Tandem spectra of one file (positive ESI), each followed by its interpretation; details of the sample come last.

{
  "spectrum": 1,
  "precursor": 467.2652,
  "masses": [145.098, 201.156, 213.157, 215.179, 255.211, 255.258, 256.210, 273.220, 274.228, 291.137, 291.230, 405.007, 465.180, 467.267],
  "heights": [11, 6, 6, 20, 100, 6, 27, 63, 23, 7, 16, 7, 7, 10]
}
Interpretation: Tentatively Androsterone glucuronide, CC12CCC3C(CCC4CC(OC5OC(C(=O)O)C(O)C(O)C5O)CCC43C)C1CCC2=O or a related isomer (C25H38O8, [M+H]+). Another ion of the same compound would help confirm this. Estimated probability 0.52. tR 3.4 min.
Peak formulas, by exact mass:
215.179 C16H23+
255.211 C19H27+
273.220 C19H29O+
291.230 C19H31O2+
467.267 C25H39O8+ (precursor)

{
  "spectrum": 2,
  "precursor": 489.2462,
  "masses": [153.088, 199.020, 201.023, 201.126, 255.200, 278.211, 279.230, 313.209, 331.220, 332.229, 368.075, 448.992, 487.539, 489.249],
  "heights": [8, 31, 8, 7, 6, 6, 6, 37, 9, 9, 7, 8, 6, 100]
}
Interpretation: Tentatively Androsterone glucuronide, CC12CCC3C(CCC4CC(OC5OC(C(=O)O)C(O)C(O)C5O)CCC43C)C1CCC2=O or a related isomer (C25H38O8, [M+Na]+). Estimated probability 0.58. tR 3.4 min.
Possible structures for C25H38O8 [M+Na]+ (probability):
Androsterone glucuronide, CC12CCC3C(CCC4CC(OC5OC(C(=O)O)C(O)C(O)C5O)CCC43C)C1CCC2=O (0.38)
not listed (0.62)
Peak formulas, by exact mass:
153.088 C7H14NaO2+
199.020 C6H8NaO6+
313.209 C19H30NaO2+
331.220 C19H32NaO3+
489.249 C25H38NaO8+ (precursor)

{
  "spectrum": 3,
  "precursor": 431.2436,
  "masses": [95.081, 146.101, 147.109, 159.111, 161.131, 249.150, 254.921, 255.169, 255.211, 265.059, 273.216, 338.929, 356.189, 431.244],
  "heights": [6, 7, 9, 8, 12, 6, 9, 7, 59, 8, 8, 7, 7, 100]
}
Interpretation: Best ion formula, uncertain: C25H35O6+. tR 3.5 min.

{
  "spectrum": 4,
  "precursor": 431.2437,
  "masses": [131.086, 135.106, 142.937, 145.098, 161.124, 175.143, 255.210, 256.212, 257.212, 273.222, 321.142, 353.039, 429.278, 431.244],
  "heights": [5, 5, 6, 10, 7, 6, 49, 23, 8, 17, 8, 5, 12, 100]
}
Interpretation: Composition C25H35O6+; not identified further. A better scan would help confirm this. tR 3.5 min.

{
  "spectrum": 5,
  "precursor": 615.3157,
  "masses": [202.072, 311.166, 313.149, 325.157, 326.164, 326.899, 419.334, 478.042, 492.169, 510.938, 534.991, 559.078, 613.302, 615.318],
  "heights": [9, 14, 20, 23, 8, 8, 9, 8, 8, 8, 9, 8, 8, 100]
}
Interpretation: Best ion formula, uncertain: C33H44N4NaO6+. tR 3.7 min.

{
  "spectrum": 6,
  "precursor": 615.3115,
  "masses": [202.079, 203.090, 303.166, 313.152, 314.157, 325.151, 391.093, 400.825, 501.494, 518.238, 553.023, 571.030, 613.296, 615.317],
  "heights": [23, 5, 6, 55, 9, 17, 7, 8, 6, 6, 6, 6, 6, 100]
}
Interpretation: Likely formula C33H44N4O6 ([M+Na]+, ion C33H44N4NaO6+). Another ion of the same compound would help confirm this. Estimated probability 0.79. tR 3.8 min.
Peak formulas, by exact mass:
202.079 C5H13N3NaO4+
391.093 C21H15N2O6+
615.317 C33H44N4NaO6+ (precursor)

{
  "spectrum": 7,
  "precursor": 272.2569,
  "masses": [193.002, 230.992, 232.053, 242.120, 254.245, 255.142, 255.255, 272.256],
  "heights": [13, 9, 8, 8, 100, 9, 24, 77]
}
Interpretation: Best ion formula, uncertain: C16H34NO2+. Estimated probability 0.83. tR 3.8 min.
Possible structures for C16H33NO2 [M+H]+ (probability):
3-dehydrohexadecasphinganine, CCCCCCCCCCCCCC(=O)C(N)CO (0.16)
N-decyl-5-hydroxyhexanamide, CCCCCCCCCCNC(=O)CCCC(C)O (0.03)
not listed (0.81)
Peak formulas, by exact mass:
254.245 C16H32NO+ (loss of H2O)
272.256 C16H34NO2+ (precursor)

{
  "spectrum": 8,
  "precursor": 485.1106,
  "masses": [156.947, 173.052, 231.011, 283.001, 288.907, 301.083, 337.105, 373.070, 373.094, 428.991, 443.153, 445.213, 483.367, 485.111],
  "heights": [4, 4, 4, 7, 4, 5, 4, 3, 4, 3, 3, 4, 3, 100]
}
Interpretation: Composition C23H21F3N2NaO3S+; not identified further. Another ion of the same compound would help confirm this. tR 5.1 min.

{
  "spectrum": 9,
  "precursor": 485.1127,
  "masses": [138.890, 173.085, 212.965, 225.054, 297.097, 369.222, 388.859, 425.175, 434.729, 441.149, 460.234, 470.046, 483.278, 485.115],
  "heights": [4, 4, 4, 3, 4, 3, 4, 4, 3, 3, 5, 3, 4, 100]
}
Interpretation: Best ion formula, uncertain: C23H21F3N2NaO3S+. Another ion of the same compound would help confirm this. tR 5.1 min.

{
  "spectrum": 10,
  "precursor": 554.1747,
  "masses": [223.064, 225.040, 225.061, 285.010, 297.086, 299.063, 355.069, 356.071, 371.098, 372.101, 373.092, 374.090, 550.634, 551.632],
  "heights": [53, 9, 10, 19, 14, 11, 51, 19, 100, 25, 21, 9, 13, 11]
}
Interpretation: Reads as siloxane background ion. Estimated probability 0.95. tR 5.4 min.

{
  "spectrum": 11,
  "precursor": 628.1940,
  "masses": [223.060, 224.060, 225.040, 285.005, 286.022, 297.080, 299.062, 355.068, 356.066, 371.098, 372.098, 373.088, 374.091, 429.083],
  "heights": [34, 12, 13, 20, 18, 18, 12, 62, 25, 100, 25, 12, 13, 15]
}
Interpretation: Reads as siloxane background ion. Estimated probability 0.95. tR 5.8 min.

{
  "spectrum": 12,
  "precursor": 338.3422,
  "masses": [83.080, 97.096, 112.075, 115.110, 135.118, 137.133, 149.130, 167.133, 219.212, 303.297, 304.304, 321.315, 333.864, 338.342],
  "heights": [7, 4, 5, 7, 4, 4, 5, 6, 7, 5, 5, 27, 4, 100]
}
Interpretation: Best ion formula, uncertain: C22H44NO+. tR 5.9 min.

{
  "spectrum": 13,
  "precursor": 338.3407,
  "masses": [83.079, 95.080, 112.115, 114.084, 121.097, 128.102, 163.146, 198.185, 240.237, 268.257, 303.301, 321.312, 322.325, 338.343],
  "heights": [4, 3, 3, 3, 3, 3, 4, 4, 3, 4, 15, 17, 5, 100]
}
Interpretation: Probably FA 22:1 amide, C22H43NO, as [M+H]+. tR 5.9 min.

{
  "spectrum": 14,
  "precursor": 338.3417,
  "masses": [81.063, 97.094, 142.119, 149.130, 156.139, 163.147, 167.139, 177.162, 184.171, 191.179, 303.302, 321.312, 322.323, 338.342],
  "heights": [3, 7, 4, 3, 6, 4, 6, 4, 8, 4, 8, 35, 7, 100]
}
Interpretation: Tentatively the lipid FA 22:1 amide (C22H43NO, [M+H]+). Estimated probability 0.58. tR 5.9 min.
Peak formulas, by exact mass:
156.139 C9H18NO+
163.147 C12H19+
177.162 C13H21+
303.302 C22H39+ (loss of H2O + NH3)
321.312 C22H41O+ (loss of NH3)
338.342 C22H44NO+ (precursor)

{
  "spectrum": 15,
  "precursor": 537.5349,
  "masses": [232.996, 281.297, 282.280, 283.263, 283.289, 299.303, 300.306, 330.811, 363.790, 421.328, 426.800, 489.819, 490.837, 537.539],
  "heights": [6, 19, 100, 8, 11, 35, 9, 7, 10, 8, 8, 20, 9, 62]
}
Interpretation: Best ion formula, uncertain: C34H69N2O2+. Estimated probability 0.54. tR 5.9 min.
Possible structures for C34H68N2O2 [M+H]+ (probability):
N-[2-(hexadecanoylamino)ethyl]hexadecanamide, CCCCCCCCCCCCCCCC(=O)NCCNC(=O)CCCCCCCCCCCCCCC (0.23)
2-hexyl-N-[2-(2-hexyldecanoylamino)ethyl]decanamide, CCCCCCCCC(CCCCCC)C(=O)NCCNC(=O)C(CCCCCC)CCCCCCCC (0.04)
not listed (0.73)
Peak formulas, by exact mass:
281.297 C18H37N2+
282.280 C18H36NO+
283.263 C18H35O2+
299.303 C18H39N2O+
537.539 C34H69N2O2+ (precursor)

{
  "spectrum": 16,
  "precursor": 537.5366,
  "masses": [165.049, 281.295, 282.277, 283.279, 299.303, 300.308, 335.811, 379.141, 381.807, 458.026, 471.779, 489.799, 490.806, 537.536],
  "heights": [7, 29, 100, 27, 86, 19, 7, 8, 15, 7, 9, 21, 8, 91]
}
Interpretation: Best ion formula, uncertain: C34H69N2O2+. Estimated probability 0.56. tR 6.0 min.
Possible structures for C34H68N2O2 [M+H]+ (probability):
N-[2-(hexadecanoylamino)ethyl]hexadecanamide, CCCCCCCCCCCCCCCC(=O)NCCNC(=O)CCCCCCCCCCCCCCC (0.23)
not listed (0.77)
Peak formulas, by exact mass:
281.295 C18H37N2+
282.277 C18H36NO+
299.303 C18H39N2O+
537.536 C34H69N2O2+ (precursor)

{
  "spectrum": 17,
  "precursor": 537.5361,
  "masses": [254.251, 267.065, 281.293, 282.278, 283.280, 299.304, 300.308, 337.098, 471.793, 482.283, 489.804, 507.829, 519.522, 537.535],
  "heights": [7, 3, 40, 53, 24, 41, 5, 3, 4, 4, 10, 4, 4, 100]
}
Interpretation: Tentatively N-[2-(hexadecanoylamino)ethyl]hexadecanamide, CCCCCCCCCCCCCCCC(=O)NCCNC(=O)CCCCCCCCCCCCCCC or a related isomer (C34H68N2O2, [M+H]+). Likely class: Fatty Acyls. A better scan would help confirm this. Estimated probability 0.63. tR 6.0 min.
Possible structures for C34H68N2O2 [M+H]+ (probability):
N-[2-(hexadecanoylamino)ethyl]hexadecanamide, CCCCCCCCCCCCCCCC(=O)NCCNC(=O)CCCCCCCCCCCCCCC (0.63)
not listed (0.37)
Peak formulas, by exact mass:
281.293 C18H37N2+
282.278 C18H36NO+
299.304 C18H39N2O+
519.522 C34H67N2O+ (loss of H2O)
537.535 C34H69N2O2+ (precursor)

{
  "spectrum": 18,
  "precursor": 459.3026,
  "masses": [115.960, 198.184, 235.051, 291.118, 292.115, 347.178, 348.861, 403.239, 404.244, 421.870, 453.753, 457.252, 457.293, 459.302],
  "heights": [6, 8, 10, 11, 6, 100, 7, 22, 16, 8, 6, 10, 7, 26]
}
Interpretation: Likely formula C28H43O3P ([M+H]+, ion C28H44O3P+). A better scan would help confirm this. Estimated probability 0.85. tR 6.0 min.
Possible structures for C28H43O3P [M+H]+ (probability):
bis(2,4-ditert-butylphenyl) hydrogen phosphite, CC(C)(C)c1ccc(OP(O)Oc2ccc(C(C)(C)C)cc2C(C)(C)C)c(C(C)(C)C)c1 (0.44)
bis(3,5-ditert-butylphenyl) hydrogen phosphite, CC(C)(C)c1cc(OP(O)Oc2cc(C(C)(C)C)cc(C(C)(C)C)c2)cc(C(C)(C)C)c1 (0.03)
bis(3,4-ditert-butylphenyl) hydrogen phosphite, CC(C)(C)c1ccc(OP(O)Oc2ccc(C(C)(C)C)c(C(C)(C)C)c2)cc1C(C)(C)C (0.03)
not listed (0.50)
Peak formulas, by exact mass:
347.178 C20H28O3P+
403.239 C24H36O3P+ (loss of C4H8)
459.302 C28H44O3P+ (precursor)

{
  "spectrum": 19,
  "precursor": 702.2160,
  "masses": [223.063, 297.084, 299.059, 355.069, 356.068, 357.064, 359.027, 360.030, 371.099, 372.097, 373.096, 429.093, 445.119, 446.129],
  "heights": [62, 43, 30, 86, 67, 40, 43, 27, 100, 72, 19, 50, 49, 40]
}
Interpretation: Reads as siloxane background ion. Estimated probability 0.95. tR 6.1 min.

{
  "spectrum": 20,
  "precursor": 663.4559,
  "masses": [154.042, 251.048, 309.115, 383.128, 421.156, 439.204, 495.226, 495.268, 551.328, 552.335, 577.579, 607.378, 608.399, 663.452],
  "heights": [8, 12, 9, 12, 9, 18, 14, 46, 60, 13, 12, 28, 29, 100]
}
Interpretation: Likely formula C42H63O4P ([M+H]+, ion C42H64O4P+). Estimated probability 0.78. tR 6.3 min.
Possible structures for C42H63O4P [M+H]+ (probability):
Tris(2,4-di-tert-butylphenyl)phosphate, CC(C)(C)c1ccc(OP(=O)(Oc2ccc(C(C)(C)C)cc2C(C)(C)C)Oc2ccc(C(C)(C)C)cc2C(C)(C)C)c(C(C)(C)C)c1 (0.47)
tris(2,6-ditert-butylphenyl) phosphate, CC(C)(C)c1cccc(C(C)(C)C)c1OP(=O)(Oc1c(C(C)(C)C)cccc1C(C)(C)C)Oc1c(C(C)(C)C)cccc1C(C)(C)C (0.04)
tris(2,5-ditert-butylphenyl) phosphate, CC(C)(C)c1ccc(C(C)(C)C)c(OP(=O)(Oc2cc(C(C)(C)C)ccc2C(C)(C)C)Oc2cc(C(C)(C)C)ccc2C(C)(C)C)c1 (0.04)
not listed (0.45)
Peak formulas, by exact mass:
439.204 C26H32O4P+
495.268 C30H40O4P+
551.328 C34H48O4P+
663.452 C42H64O4P+ (precursor)

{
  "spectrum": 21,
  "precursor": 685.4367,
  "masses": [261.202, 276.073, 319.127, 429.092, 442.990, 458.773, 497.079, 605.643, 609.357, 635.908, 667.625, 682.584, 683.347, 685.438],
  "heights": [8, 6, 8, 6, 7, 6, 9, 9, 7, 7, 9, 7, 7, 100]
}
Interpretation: Best ion formula, uncertain: C42H63NaO4P+. Another ion of the same compound would help confirm this. tR 6.3 min.

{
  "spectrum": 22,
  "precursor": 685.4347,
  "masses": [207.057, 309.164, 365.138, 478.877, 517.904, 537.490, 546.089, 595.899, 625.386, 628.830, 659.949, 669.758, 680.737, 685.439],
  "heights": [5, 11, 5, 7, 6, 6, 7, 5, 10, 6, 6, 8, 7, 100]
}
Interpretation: Composition C42H63NaO4P+; not identified further. Another ion of the same compound would help confirm this. tR 6.3 min.

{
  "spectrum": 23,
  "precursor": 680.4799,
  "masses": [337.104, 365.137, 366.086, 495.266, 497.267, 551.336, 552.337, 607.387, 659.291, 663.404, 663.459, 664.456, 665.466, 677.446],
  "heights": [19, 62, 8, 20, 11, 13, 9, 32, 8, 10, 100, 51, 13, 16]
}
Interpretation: Best ion formula, uncertain: C42H67NO4P+. A better scan would help confirm this. tR 6.3 min.

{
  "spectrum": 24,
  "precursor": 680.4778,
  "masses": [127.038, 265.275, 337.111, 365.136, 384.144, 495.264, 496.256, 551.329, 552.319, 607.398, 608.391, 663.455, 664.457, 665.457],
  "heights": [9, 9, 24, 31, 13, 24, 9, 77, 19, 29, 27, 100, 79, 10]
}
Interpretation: Tentatively Tris(2,4-di-tert-butylphenyl)phosphate, CC(C)(C)c1ccc(OP(=O)(Oc2ccc(C(C)(C)C)cc2C(C)(C)C)Oc2ccc(C(C)(C)C)cc2C(C)(C)C)c(C(C)(C)C)c1 (C42H63O4P, [M+NH4]+). Estimated probability 0.50. tR 6.3 min.
Possible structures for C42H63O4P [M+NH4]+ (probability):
Tris(2,4-di-tert-butylphenyl)phosphate, CC(C)(C)c1ccc(OP(=O)(Oc2ccc(C(C)(C)C)cc2C(C)(C)C)Oc2ccc(C(C)(C)C)cc2C(C)(C)C)c(C(C)(C)C)c1 (0.50)
not listed (0.50)
Peak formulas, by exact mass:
495.264 C30H40O4P+
496.256 C29H39NO4P+
551.329 C34H48O4P+
552.319 C33H47NO4P+
663.455 C42H64O4P+ (loss of NH3)

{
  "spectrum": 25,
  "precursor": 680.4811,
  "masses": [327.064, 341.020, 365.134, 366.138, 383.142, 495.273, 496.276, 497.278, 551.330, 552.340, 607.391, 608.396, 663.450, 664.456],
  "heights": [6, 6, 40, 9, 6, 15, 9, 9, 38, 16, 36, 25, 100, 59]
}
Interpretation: Tentatively Tris(2,4-di-tert-butylphenyl)phosphate, CC(C)(C)c1ccc(OP(=O)(Oc2ccc(C(C)(C)C)cc2C(C)(C)C)Oc2ccc(C(C)(C)C)cc2C(C)(C)C)c(C(C)(C)C)c1 (C42H63O4P, [M+NH4]+). Estimated probability 0.56. tR 6.4 min.
Possible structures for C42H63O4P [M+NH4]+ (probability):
Tris(2,4-di-tert-butylphenyl)phosphate, CC(C)(C)c1ccc(OP(=O)(Oc2ccc(C(C)(C)C)cc2C(C)(C)C)Oc2ccc(C(C)(C)C)cc2C(C)(C)C)c(C(C)(C)C)c1 (0.56)
not listed (0.44)
Peak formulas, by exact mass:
383.142 C22H24O4P+
497.278 C30H42O4P+
551.330 C34H48O4P+
607.391 C38H56O4P+ (loss of C4H11N)
663.450 C42H64O4P+ (loss of NH3)

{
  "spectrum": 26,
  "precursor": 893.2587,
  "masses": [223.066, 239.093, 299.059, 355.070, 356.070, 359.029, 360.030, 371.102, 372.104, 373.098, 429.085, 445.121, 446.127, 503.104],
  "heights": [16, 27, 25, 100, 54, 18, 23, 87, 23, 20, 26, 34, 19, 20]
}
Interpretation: Reads as siloxane background ion. A better scan would help confirm this. Estimated probability 0.93. tR 6.8 min.

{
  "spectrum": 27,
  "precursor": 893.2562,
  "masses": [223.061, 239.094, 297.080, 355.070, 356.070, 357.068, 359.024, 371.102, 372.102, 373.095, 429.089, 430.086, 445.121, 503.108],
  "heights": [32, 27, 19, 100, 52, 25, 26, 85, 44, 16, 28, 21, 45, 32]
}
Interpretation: Reads as siloxane background ion. A better scan would help confirm this. Estimated probability 0.93. tR 6.8 min.

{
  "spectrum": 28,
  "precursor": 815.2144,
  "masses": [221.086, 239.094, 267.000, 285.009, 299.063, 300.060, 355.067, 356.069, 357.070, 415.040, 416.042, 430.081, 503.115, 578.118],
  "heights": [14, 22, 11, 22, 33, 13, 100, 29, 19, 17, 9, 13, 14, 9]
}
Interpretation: Reads as siloxane background ion. A better scan would help confirm this. Estimated probability 0.93. tR 6.8 min.

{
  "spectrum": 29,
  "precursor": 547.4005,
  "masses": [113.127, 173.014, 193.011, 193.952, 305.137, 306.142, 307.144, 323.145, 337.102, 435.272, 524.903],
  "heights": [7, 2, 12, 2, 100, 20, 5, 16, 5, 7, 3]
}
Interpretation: Likely formula C33H54O6 ([M+H]+, ion C33H55O6+). Estimated probability 0.94. tR 7.2 min.
Possible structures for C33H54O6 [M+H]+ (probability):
Tris(2-ethylhexyl)trimellitate, CCCCC(CC)COC(=O)c1ccc(C(=O)OCC(CC)CCCC)c(C(=O)OCC(CC)CCCC)c1 (0.30)
trioctyl benzene-1,2,4-tricarboxylate, CCCCCCCCOC(=O)c1ccc(C(=O)OCCCCCCCC)c(C(=O)OCCCCCCCC)c1 (0.14)
tris(6-methylheptyl) benzene-1,2,4-tricarboxylate, CC(C)CCCCCOC(=O)c1ccc(C(=O)OCCCCCC(C)C)c(C(=O)OCCCCCC(C)C)c1 (0.09)
trioctan-2-yl benzene-1,2,4-tricarboxylate, CCCCCCC(C)OC(=O)c1ccc(C(=O)OC(C)CCCCCC)c(C(=O)OC(C)CCCCCC)c1 (0.04)
not listed (0.43)
Peak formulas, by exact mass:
193.011 C9H5O5+
305.137 C17H21O5+
323.145 C17H23O6+
435.272 C25H39O6+

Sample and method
Organism: Homo sapiens
Mass spectrometer: maXis
Material: urine
Clinical group: healthy
Title: DrugMetabolism
